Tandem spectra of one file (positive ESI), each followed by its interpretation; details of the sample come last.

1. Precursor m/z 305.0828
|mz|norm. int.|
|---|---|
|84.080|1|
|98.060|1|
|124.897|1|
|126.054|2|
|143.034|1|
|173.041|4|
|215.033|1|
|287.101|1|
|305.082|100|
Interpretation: Losses from the precursor: C5H8O4 to 173.041. Low-mass fragments fit 143.034 C6H7O4+, 98.060 C5H8NO+, 84.080 C5H10N+. Often a marker: 84.080 (lysine or pipecolate immonium); isomers are possible. Eluted at 0.8 min.

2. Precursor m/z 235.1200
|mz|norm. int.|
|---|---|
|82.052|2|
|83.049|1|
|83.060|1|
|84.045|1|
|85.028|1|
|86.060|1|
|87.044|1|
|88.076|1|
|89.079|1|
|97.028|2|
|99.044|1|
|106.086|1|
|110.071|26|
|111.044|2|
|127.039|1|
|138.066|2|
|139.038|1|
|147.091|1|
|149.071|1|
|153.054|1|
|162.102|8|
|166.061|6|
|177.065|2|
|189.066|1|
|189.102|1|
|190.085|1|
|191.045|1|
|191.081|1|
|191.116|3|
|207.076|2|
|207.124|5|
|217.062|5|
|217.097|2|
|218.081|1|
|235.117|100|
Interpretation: Low-mass fragments fit 162.102 C9H12N3+, 138.066 C6H8N3O+, 110.071 C5H8N3+, 83.049 C5H7O+. Often a marker: 110.071 (histidine immonium); isomers are possible. Eluted at 0.9 min.

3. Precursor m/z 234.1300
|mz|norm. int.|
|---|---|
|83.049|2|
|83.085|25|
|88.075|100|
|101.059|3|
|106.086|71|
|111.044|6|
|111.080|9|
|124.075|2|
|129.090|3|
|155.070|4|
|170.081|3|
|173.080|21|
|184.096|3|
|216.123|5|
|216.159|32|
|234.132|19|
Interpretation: Low-mass fragments fit 106.086 C4H12NO2+, 83.085 C6H11+. Eluted at 0.9 min.

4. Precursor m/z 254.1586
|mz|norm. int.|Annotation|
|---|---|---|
|83.049|7|C5H7O+ (C5H17NO5 lost)|
|84.081|7||
|85.028|11|C4H5O2+ (C6H19NO4 lost)|
|87.044|69|C4H7O2+ (C6H17NO4 lost)|
|89.060|17|C4H9O2+ (C6H15NO4 lost)|
|103.038|60|C4H7O3+ (C6H17NO3 lost)|
|114.055|8||
|124.076|12||
|128.070|9||
|137.069|8||
|138.090|7||
|144.998|8||
|149.059|16||
|152.071|13|C8H10NO2+ (C2H14O4 lost)|
|163.096|97|C7H15O4+ (C3H9NO2 lost)|
|166.049|13||
|167.082|8||
|173.044|9||
|180.064|14||
|191.090|33|C8H15O5+ (C2H9NO lost)|
|194.044|12||
|194.080|30||
|194.117|16||
|195.065|17||
|205.898|9||
|208.060|10||
|208.096|30||
|208.132|9||
|209.101|100|C8H17O6+ (C2H7N lost)|
|209.128|10||
|218.179|7||
|230.992|17||
|236.054|14||
|236.089|58||
|236.126|13||
|236.164|18||
Interpretation: Ion C10H24NO6+, likely [M+NH4]+ of C10H20O6; structure open. Eluted at 1.0 min.

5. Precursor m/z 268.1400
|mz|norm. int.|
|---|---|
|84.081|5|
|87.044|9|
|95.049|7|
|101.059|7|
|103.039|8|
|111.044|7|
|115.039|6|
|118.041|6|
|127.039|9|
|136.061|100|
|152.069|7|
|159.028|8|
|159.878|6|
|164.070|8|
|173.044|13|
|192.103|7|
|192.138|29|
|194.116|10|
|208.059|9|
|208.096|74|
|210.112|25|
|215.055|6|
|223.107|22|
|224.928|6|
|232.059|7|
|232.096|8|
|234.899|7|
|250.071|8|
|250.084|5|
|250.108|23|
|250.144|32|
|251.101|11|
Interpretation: Low-mass fragments fit 136.061 C5H6N5+, 103.039 C4H7O3+, 101.059 C5H9O2+, 95.049 C6H7O+, 87.044 C4H7O2+, 84.081 C5H10N+. Often a marker: 136.061 (protonated adenine); isomers are possible. Eluted at 1.0 min.

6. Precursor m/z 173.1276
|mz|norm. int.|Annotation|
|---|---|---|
|90.903|7||
|100.075|4|C5H10NO+ (C3H7NO lost)|
|113.107|5|C6H13N2+ (C2H4O2 lost)|
|114.091|100|C6H12NO+ (C2H5NO lost)|
|122.019|8||
|123.945|2||
|128.950|3||
|131.117|48|C6H15N2O+ (C2H2O lost)|
|131.929|6||
|132.004|2||
|149.940|24||
|150.014|13||
|167.950|2||
|173.128|13|C8H17N2O2+ (precursor)|
Interpretation: Tentative composition C8H17N2O2+. The call may need more than this one scan. Eluted at 1.0 min.
Chance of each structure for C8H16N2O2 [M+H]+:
29% N-(4-acetamidobutyl)acetamide, CC(=O)NCCCCNC(C)=O
71% something else

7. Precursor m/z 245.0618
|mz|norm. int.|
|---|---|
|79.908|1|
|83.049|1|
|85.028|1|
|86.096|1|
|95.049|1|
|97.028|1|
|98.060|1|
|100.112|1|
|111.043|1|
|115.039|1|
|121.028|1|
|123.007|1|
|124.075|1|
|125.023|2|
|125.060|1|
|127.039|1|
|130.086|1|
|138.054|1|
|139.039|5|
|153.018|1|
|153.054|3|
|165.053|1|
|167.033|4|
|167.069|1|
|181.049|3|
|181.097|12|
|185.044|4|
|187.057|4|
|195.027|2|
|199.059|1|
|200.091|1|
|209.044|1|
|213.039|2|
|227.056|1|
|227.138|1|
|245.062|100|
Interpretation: Low-mass fragments fit 115.039 C5H7O3+, 95.049 C6H7O+, 85.028 C4H5O2+, 83.049 C5H7O+. Eluted at 1.1 min.

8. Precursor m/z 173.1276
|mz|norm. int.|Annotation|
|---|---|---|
|86.060|2||
|90.903|4||
|99.091|34|C5H11N2+ (C3H6O2 lost)|
|100.075|100|C5H10NO+ (C3H7NO lost)|
|113.023|4||
|114.091|3||
|117.102|26|C5H13N2O+ (C3H4O lost)|
|122.019|5||
|131.929|3||
|132.003|2||
|149.940|10||
|150.014|7||
|173.128|5|C8H17N2O2+ (precursor)|
Interpretation: [M+H]+ of C8H16N2O2; best candidate, uncertain: N-[2-(propanoylamino)ethyl]propanamide, CCC(=O)NCCNC(=O)CC. Class: Carboxylic acids and derivatives. Eluted at 1.6 min.
Chance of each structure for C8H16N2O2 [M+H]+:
51% N-[2-(propanoylamino)ethyl]propanamide, CCC(=O)NCCNC(=O)CC
49% something else

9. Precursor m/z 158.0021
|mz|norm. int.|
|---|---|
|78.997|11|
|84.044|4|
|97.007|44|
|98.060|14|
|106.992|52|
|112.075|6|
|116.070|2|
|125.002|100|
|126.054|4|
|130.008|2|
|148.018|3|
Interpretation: No annotation. Eluted at 2.0 min.

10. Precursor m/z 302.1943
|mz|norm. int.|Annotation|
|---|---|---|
|81.070|6|C6H9+|
|84.081|3||
|86.096|7|C5H12N+|
|102.091|100|C5H12NO+|
|123.116|28|C9H15+ (C6H13NO5 lost)|
|128.107|2||
|131.117|3||
|185.164|7||
|221.080|3||
|239.091|2||
|267.086|7||
|285.096|5||
|302.195|71|C15H28NO5+ (precursor)|
Interpretation: [M+H]+ of C15H27NO5; best candidate, uncertain: CC1(C)CC(OC(=O)CCC(=O)O)CC(C)(C)N1CCO. Eluted at 2.2 min.
Chance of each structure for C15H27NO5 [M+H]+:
61% CC1(C)CC(OC(=O)CCC(=O)O)CC(C)(C)N1CCO
5% CC1(C)CC(O)CC(C)(C)N1CCOC(=O)CCC(=O)O
4% CCON1C(C)(C)CC(OC(=O)CCC(=O)O)CC1(C)C
3% CC(O)N1C(C)(C)CC(OC(=O)CCC(=O)O)CC1(C)C
27% something else

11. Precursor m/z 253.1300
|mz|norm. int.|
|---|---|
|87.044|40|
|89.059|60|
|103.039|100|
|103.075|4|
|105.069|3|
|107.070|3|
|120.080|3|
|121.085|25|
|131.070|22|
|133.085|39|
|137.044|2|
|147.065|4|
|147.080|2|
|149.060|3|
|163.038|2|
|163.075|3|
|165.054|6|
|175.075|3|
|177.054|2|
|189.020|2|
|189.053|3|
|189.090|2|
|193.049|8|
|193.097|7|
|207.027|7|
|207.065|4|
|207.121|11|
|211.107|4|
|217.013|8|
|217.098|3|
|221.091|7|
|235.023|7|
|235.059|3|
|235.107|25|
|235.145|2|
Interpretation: Low-mass fragments fit 133.085 C6H13O3+, 131.070 C6H11O3+, 121.085 C5H13O3+, 103.039 C4H7O3+, 89.059 C4H9O2+, 87.044 C4H7O2+. Often a marker: 133.085 (polyethylene glycol unit), 89.059 (polyethylene glycol unit); isomers are possible. Eluted at 2.2 min.

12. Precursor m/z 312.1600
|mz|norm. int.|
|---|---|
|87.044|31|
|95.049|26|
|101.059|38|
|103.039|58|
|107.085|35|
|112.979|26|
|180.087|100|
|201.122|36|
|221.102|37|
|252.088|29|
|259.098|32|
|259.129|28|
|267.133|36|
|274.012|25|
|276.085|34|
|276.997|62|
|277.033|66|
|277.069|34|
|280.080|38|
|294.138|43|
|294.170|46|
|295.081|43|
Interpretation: Low-mass fragments fit 107.085 C8H11+, 103.039 C4H7O3+, 101.059 C5H9O2+, 95.049 C6H7O+, 87.044 C4H7O2+. Eluted at 2.2 min.

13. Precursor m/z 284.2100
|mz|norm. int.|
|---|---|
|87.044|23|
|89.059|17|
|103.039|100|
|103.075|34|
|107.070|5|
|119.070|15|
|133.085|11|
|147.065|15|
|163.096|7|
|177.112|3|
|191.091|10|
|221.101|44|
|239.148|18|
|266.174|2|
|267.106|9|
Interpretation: Unassigned. Eluted at 2.4 min.

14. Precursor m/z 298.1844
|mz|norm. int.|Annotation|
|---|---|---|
|79.995|5||
|84.044|6||
|87.044|84|C4H7O2+|
|89.059|49|C4H9O2+|
|99.044|6|C5H7O2+ (C7H21NO5 lost)|
|101.060|6|C5H9O2+ (C7H19NO5 lost)|
|103.039|93|C4H7O3+ (C8H21NO4 lost)|
|111.043|9|C6H7O2+ (C6H21NO5 lost)|
|121.085|28|C5H13O3+ (C7H15NO4 lost)|
|123.044|7|C7H7O2+ (C5H21NO5 lost)|
|127.899|6||
|129.054|6|C6H9O3+ (C6H19NO4 lost)|
|131.070|36|C6H11O3+ (C6H17NO4 lost)|
|133.085|43|C6H13O3+ (C6H15NO4 lost)|
|136.061|100||
|143.082|8||
|175.096|9||
|207.121|47|C9H19O5+ (C3H9NO2 lost)|
|217.049|7||
|220.095|7||
|224.091|8||
|235.116|14|C10H19O6+ (C2H9NO lost)|
|238.105|7||
|238.142|6||
|248.053|6||
|253.128|97|C10H21O7+ (C2H7N lost)|
|254.079|11||
|280.081|11||
|280.119|28||
|280.155|31||
|281.058|8||
|281.100|7||
|281.138|7||
Interpretation: Composition C12H28NO7+; not identified further. This scan alone may not settle the call. Eluted at 2.5 min.

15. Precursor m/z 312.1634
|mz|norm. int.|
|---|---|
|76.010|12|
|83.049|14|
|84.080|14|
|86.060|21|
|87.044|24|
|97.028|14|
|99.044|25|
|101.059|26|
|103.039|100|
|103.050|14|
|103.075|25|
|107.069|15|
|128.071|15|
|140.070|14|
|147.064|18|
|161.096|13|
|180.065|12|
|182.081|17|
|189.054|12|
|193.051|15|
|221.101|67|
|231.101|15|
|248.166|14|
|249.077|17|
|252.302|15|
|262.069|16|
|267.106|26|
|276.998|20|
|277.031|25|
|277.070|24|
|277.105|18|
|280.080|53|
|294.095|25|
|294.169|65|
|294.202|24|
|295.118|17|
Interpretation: Losses from the precursor: C2H7N to 267.106, C3H9NO2 to 221.101. Low-mass fragments fit 140.070 C7H10NO2+, 103.075 C5H11O2+, 103.050 C3H7N2O2+, 103.039 C4H7O3+, 101.059 C5H9O2+, 99.044 C5H7O2+, 97.028 C5H5O2+, 87.044 C4H7O2+, 86.060 C4H8NO+, 84.080 C5H10N+, 83.049 C5H7O+. Eluted at 2.5 min.

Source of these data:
Source given for the study: environmental samples
Acquired on: Q Exactive
Extract: solid phase extraction (PPL), methanol
Material: soil dissolved organic matter
Method: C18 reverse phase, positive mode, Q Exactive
Project: Soil DOM
MassIVE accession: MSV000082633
